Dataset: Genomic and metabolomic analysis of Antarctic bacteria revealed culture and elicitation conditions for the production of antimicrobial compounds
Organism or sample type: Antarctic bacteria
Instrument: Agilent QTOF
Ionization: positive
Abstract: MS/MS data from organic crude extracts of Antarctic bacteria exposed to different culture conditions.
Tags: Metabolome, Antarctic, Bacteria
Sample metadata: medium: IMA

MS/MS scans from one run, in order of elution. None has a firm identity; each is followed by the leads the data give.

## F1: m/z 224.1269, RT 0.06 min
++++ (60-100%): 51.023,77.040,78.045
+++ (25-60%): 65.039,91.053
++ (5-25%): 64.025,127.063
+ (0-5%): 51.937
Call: Composition C12H18NO3+; not identified further. This scan alone may not settle the call. Confidence 0.97.
Assigned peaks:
  91.053 C7H7+
  65.039 C5H5+
  51.023 C4H3+

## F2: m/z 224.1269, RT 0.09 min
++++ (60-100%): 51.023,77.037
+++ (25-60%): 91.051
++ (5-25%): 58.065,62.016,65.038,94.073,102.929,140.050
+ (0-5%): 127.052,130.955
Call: Composition C12H18NO3+; not identified further. This scan alone may not settle the call. Confidence 0.98.
Assigned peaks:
  140.050 C10H6N+ (loss of C2H12O3)
  77.037 C6H5+
  65.038 C5H5+
  58.065 C3H8N+
  51.023 C4H3+

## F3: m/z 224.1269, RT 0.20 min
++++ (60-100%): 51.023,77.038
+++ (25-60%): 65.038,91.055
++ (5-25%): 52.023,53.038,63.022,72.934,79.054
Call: Composition C12H18NO3+; not identified further. This scan alone may not settle the call. Confidence 0.98.
Assigned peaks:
  91.055 C7H7+
  79.054 C6H7+
  77.038 C6H5+
  65.038 C5H5+
  63.022 C5H3+
  53.038 C4H5+
  51.023 C4H3+

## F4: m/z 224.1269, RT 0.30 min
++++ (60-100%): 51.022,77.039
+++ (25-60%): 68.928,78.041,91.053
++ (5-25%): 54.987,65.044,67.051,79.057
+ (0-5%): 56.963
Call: Composition C12H18NO3+; not identified further. This scan alone may not settle the call. Confidence 0.98.
Assigned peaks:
  91.053 C7H7+
  77.039 C6H5+
  51.022 C4H3+

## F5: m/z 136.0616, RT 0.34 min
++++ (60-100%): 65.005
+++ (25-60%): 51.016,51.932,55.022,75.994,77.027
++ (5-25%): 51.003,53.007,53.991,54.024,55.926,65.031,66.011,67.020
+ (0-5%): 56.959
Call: Tentative composition C5H6N5+. Much of the strong signal is not assigned to this ion.

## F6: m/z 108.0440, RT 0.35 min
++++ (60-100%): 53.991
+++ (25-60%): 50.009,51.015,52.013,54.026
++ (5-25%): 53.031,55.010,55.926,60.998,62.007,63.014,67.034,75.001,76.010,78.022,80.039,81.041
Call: Tentative composition C6H6NO+. This scan alone may not settle the call. Much of the strong signal is not assigned to this ion.

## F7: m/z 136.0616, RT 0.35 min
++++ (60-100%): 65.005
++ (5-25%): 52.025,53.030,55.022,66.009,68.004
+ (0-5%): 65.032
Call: Tentative composition C5H6N5+. This scan alone may not settle the call. Much of the strong signal is not assigned to this ion.

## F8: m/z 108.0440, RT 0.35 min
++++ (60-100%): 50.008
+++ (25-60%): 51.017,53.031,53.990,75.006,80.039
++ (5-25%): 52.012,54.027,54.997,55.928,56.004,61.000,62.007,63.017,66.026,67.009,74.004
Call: Composition C6H6NO+; not identified further. This scan alone may not settle the call. Much of the strong signal is not assigned to this ion.

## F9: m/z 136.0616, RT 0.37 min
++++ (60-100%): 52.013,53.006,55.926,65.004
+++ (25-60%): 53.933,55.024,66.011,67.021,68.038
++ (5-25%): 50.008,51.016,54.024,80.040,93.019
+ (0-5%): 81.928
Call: Tentative composition C5H6N5+. This scan alone may not settle the call. Much of the strong signal is not assigned to this ion.

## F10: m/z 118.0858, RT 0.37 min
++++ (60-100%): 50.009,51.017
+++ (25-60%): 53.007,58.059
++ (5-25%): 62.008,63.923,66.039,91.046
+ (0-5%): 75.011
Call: Tentative composition C5H12NO2+. This scan alone may not settle the call. Much of the strong signal is not assigned to this ion.

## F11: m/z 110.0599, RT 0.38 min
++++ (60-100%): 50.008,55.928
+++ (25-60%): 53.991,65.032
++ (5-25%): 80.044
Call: Tentative composition C6H8NO+. Much of the strong signal is not assigned to this ion.

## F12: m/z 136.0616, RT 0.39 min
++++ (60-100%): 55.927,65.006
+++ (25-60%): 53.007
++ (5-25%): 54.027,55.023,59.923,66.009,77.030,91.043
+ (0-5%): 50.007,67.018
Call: Tentative composition C5H6N5+. Much of the strong signal is not assigned to this ion.

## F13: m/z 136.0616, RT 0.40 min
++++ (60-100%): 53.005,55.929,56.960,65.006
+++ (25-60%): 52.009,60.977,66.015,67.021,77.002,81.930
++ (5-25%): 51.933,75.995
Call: Tentative composition C5H6N5+. This scan alone may not settle the call. Much of the strong signal is not assigned to this ion.

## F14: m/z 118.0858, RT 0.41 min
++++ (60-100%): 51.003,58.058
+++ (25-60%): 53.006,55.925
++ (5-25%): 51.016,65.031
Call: Tentative composition C5H12NO2+. Much of the strong signal is not assigned to this ion.

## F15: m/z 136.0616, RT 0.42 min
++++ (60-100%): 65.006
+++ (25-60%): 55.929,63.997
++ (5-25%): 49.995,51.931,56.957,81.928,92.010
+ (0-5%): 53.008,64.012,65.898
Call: Composition C5H6N5+; not identified further. Much of the strong signal is not assigned to this ion.
